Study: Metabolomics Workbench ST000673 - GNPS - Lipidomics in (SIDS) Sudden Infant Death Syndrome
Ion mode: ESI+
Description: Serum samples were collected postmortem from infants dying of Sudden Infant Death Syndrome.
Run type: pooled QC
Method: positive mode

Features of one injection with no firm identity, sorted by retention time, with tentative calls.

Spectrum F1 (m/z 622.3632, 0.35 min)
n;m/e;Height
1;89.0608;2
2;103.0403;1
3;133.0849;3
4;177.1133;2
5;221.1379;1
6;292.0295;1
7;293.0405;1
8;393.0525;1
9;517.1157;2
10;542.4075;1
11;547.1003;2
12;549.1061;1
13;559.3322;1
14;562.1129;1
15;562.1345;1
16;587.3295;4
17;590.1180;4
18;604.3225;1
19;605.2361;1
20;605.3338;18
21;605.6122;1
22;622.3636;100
Losses from the precursor: H2O + NH3 to 587.3295. Small ions: 89.0608 C4H9O2+. Formula candidates: C33H52NO10+ 0.08.

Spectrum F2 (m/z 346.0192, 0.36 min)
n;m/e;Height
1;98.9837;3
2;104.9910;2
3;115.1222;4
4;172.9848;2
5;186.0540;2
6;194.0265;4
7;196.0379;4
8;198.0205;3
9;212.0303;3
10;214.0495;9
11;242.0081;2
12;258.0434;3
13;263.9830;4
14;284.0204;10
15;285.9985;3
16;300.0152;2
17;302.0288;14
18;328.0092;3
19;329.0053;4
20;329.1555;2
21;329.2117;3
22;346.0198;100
Reads as metal adduct ion. Estimated probability 0.65.

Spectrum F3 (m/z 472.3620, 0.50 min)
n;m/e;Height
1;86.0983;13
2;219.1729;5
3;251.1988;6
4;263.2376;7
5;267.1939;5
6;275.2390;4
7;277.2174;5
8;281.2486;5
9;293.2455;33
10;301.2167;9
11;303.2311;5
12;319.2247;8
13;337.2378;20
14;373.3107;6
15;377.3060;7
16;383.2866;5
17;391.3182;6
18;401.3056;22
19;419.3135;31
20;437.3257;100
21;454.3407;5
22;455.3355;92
Losses from the precursor: NH3 to 455.3355, H2O + NH3 to 437.3257.

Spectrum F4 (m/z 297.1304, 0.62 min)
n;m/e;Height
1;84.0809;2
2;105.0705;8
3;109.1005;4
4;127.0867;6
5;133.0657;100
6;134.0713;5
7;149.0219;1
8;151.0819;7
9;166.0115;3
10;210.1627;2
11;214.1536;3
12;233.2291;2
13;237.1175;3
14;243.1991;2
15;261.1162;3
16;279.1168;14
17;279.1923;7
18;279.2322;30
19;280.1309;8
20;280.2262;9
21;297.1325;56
Best ion formula, uncertain: C13H22NaO6+. The call may need more than this one scan. Estimated probability 0.69.
Chance of each structure for C13H22O6 [M+Na]+: 2,2-bis(acetyloxymethyl)pentyl acetate, CCCC(COC(C)=O)(COC(C)=O)COC(C)=O, p=0.09 | 4,7-diacetyloxyheptyl acetate, CC(=O)OCCCC(CCCOC(C)=O)OC(C)=O, p=0.04 | (3,5-diacetyloxy-2,4-dimethylpentyl) acetate, CC(=O)OCC(C)C(OC(C)=O)C(C)COC(C)=O, p=0.04 | CCCCC(OC(C)=O)C(COC(C)=O)OC(C)=O (in silico), p=0.04 | something else, p=0.79
Peak assignments: 105.0705 C8H9+ (loss of C5H13NaO6) | 133.0657 C9H9O+ (loss of C4H13NaO5) | 297.1325 C13H22NaO6+ precursor

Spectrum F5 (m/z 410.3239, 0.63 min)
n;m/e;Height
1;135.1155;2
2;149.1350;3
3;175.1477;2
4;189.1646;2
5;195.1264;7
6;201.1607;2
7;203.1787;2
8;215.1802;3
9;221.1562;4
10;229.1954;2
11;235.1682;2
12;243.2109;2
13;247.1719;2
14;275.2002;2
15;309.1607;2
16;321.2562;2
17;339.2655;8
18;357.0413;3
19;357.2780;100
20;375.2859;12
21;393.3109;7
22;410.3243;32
Best ion formula, uncertain: C24H44NO4+. The call may need more than this one scan. Estimated probability 0.55.
Peak assignments: 357.2780 C24H37O2+ (loss of 2 H2O + NH3) | 410.3243 C24H44NO4+ precursor

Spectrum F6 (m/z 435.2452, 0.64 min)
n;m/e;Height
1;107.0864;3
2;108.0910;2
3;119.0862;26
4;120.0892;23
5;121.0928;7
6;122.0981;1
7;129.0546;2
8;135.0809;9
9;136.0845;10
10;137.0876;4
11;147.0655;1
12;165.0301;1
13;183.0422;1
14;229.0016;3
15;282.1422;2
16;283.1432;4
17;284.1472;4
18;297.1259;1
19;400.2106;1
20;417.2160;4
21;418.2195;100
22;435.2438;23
Losses from the precursor: NH3 to 418.2195. Small ions: 119.0862 C9H11+. Formula candidates: C18H35N4O8+ 0.49; C21H36N2NaO6+ 0.24.

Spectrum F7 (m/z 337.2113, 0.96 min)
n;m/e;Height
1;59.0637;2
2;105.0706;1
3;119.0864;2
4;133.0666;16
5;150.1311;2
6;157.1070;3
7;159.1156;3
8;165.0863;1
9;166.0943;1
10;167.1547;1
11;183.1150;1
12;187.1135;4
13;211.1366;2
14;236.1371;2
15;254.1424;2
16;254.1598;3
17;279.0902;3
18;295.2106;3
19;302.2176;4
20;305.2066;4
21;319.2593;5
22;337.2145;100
Best ion formula, uncertain: C18H34KO3+. Another ion of the same compound would help confirm this.

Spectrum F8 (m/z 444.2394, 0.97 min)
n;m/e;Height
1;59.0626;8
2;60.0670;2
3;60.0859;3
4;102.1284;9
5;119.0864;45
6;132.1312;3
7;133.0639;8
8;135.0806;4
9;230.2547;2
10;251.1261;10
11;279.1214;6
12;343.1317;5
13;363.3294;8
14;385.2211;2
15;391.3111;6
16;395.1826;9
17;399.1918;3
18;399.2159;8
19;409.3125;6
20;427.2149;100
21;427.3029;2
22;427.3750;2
Losses from the precursor: NH3 to 427.2149. Small ions: 119.0864 C9H11+, 102.1284 C6H16N+.

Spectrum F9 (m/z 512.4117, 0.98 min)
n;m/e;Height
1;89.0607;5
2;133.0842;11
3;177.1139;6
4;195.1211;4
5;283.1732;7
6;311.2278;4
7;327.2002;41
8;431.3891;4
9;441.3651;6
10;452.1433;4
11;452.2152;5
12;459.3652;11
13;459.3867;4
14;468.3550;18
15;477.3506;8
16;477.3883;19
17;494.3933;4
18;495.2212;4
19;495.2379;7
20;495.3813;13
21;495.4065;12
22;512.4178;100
Small ions: 89.0607 C4H9O2+.

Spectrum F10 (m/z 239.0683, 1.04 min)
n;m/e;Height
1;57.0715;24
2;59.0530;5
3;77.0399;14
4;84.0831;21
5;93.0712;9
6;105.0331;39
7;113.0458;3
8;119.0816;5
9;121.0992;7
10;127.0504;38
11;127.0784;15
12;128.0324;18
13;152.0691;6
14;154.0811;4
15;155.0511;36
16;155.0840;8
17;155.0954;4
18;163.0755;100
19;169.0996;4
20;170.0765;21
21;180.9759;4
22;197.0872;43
Small ions: 93.0712 C7H9+, 77.0399 C6H5+.

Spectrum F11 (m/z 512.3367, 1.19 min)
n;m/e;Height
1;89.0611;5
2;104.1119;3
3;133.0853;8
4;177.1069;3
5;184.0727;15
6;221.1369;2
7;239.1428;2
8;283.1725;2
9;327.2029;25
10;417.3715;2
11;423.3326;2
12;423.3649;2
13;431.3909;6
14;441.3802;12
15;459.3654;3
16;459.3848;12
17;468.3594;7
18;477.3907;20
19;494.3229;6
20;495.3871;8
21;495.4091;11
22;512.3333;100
Best ion formula, uncertain: C24H51NO8P+.

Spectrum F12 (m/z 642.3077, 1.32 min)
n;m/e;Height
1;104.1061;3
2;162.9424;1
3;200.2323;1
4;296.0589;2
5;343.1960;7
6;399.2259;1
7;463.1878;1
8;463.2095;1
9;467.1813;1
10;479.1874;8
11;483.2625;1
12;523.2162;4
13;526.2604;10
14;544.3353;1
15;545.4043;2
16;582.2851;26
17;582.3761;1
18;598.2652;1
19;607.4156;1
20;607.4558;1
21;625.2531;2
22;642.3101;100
Losses from the precursor: C2H4O2 to 582.2851. Small ions: 104.1061 C5H14NO+.

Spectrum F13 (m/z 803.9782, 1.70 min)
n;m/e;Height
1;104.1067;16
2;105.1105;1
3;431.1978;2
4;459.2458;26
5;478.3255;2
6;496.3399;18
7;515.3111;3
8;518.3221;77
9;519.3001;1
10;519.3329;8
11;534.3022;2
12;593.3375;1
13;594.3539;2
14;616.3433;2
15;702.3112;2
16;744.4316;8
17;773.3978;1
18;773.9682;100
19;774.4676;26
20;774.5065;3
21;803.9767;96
Losses from the precursor: CH2O to 773.9682. Small ions: 104.1067 C5H14NO+. Commonly read as 104.1067 (choline), though other structures fit.

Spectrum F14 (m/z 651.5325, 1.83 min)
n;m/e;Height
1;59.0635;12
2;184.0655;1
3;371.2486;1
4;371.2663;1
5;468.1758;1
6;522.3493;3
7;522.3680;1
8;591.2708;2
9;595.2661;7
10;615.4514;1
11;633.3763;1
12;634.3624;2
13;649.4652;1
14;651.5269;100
The ion is C38H71N2O6+. Another ion of the same compound would help confirm this.

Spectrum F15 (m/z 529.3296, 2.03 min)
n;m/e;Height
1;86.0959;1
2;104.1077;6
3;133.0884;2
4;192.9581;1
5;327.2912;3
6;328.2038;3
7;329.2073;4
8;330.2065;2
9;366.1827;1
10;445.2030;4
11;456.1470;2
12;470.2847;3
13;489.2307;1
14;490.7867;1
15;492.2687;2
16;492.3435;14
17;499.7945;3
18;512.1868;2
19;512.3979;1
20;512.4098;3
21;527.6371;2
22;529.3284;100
Small ions: 104.1077 C5H14NO+, 86.0959 C5H12N+. Commonly read as 104.1077 (choline), though other structures fit.
